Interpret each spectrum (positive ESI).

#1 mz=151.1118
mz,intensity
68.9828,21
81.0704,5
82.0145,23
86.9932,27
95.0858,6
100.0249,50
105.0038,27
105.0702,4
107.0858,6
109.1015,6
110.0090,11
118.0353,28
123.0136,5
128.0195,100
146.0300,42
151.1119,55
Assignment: Composition C10H15O+; not identified further. Some main peaks are unassigned, so the spectrum may be mixed. RT = 7.9 min

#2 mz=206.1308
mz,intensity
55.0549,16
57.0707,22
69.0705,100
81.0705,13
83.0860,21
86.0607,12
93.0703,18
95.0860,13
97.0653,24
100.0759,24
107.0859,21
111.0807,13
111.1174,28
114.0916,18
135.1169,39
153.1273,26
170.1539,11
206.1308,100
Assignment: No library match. No confident formula. Precursor loses HCl to 170.1539. Fragments with one fitting formula: 153.1273 C10H17O+, 135.1169 C10H15+, 114.0916 C6H12NO+, 111.1174 C8H15+, 111.0807 C7H11O+, 107.0859 C8H11+, 100.0759 C5H10NO+, 97.0653 C6H9O+, 95.0860 C7H11+, 93.0703 C7H9+, 86.0607 C4H8NO+, 83.0860 C6H11+, 81.0705 C6H9+, 69.0705 C5H9+, 55.0549 C4H7+. RT = 7.9 min

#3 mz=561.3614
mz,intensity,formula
74.0972,35,C4H12N+
212.8811,6,
303.3241,7,C15H39N6+
561.3608,100,C25H49N6O8+ (precursor)
Assignment: Tentative composition C25H49N6O8+. Confidence 0.60. RT = 7.9 min.
Ranked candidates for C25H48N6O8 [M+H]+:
- deferoxamine, CC(=O)N(O)CCCCCNC(=O)CCC(=O)N(O)CCCCCNC(=O)CCC(=O)N(O)CCCCCN, p=0.49
- not listed, p=0.51

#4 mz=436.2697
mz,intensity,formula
50.9175,4,
57.0706,11,C4H9+
74.0970,100,C4H12N+
136.9347,5,
149.1072,5,
217.2411,37,
303.3205,8,
Assignment: Tentative composition C24H38NO6+. Another ion of the same compound would help confirm this. Confidence 0.51. RT = 7.9 min

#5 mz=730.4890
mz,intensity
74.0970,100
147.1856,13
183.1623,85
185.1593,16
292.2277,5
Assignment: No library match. Candidate ion formulas, none certain: C42H68NO9+ (score 0.62, explains 65%). If right, neutral C42H67NO9, [M+H]+. Assuming C42H68NO9+: main product ions: 292.2277 C18H30NO2+, 74.0970 C4H12N+. RT = 7.9 min

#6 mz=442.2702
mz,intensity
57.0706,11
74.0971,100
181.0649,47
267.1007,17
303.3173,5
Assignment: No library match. Candidate ion formulas, none certain: C25H36N3O4+ (score 0.68, explains 63%). If right, neutral C25H35N3O4, [M+H]+. Assuming C25H36N3O4+: fragment formulas: 181.0649 C13H9O+, 74.0971 C4H12N+, 57.0706 C4H9+. RT = 7.9 min

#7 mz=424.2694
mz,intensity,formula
57.0706,11,C4H9+
63.2407,6,
74.0971,100,C4H12N+
75.2911,5,
112.2116,5,
140.6091,5,
223.3971,5,
224.6064,10,
331.9352,5,
Assignment: Tentative composition C23H38NO6+. Confidence 0.79. RT = 8.0 min

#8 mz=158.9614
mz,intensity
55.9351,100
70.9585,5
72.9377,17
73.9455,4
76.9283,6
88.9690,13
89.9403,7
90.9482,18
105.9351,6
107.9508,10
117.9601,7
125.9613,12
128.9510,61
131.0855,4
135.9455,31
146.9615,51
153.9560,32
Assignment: Likely inorganic or metal-containing ion. Confidence 0.80. RT = 8.0 min

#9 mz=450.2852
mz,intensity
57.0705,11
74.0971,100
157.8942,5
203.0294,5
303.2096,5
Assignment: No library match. No confident formula. Fragments with one fitting formula: 74.0971 C4H12N+, 57.0705 C4H9+. RT = 8.0 min

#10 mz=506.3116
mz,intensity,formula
57.0707,14,C4H9+
74.0970,100,C4H12N+
218.8437,30,
290.8535,6,
Assignment: Tentative composition C28H44NO7+. Confidence 0.50. RT = 8.0 min

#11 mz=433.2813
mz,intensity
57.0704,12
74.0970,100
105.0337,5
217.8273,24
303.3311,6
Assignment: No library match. Candidate ion formulas, none certain: C23H37N4O4+ (score 0.36, explains 60%). Fragments with one fitting formula: 74.0970 C4H12N+, 57.0704 C4H9+. RT = 8.1 min

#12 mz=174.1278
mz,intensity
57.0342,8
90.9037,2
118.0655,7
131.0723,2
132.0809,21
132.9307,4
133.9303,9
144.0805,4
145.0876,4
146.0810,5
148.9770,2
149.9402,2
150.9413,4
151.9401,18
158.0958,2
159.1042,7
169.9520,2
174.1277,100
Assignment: [M+H]+ of C12H15N, probably 2,2,4-Trimethyl-1,2-dihydroquinoline, CC1=CC(C)(C)Nc2ccccc21. RT = 8.1 min

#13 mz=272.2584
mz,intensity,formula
57.0706,17,C4H9+
58.0659,36,C3H8N+
71.0862,9,C5H11+
85.1018,4,C6H13+
104.0710,40,C4H10NO2+
272.2585,100,C16H34NO2+ (precursor)
Assignment: [M+H]+ of C16H33NO2; probably 2-(Dodecyldimethylammonio)acetate, CCCCCCCCCCCC[N+](C)(C)CC(=O)[O-] or a near isomer. Class: Carboxylic acids and derivatives. Confidence 0.82. RT = 8.1 min.
Ranked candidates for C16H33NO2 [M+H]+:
- 2-(Dodecyldimethylammonio)acetate, CCCCCCCCCCCC[N+](C)(C)CC(=O)[O-], p=0.82
- not listed, p=0.18

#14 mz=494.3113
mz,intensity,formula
51.0621,5,
57.0707,11,C4H9+
74.0970,100,C4H12N+
218.9889,27,
323.8602,5,
492.1772,5,
Assignment: Tentative composition C27H44NO7+. Another ion of the same compound would help confirm this. Confidence 0.72. RT = 8.1 min

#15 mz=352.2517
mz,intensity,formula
57.0705,6,C4H9+
58.0658,1,C3H8N+
71.0861,3,C5H11+
74.0970,6,C4H12N+
84.0813,11,C5H10N+
86.0970,2,C5H12N+
88.0603,1,
132.0550,1,
166.0530,8,C5H12NO3S+
184.0639,26,C5H14NO4S+
214.2524,2,
352.2515,100,C17H38NO4S+ (precursor)
Assignment: Composition C17H38NO4S+; not identified further. Confidence 0.99. RT = 8.1 min.
Ranked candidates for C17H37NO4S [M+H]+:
- dodecyl-(2-hydroxy-3-sulfopropyl)-dimethylazanium, CCCCCCCCCCCC[N+](C)(C)CC(O)CS(=O)(=O)[O-], p=0.30
- not listed, p=0.70

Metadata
Source given for the study: environmental samples
MS platform: Q Exactive
This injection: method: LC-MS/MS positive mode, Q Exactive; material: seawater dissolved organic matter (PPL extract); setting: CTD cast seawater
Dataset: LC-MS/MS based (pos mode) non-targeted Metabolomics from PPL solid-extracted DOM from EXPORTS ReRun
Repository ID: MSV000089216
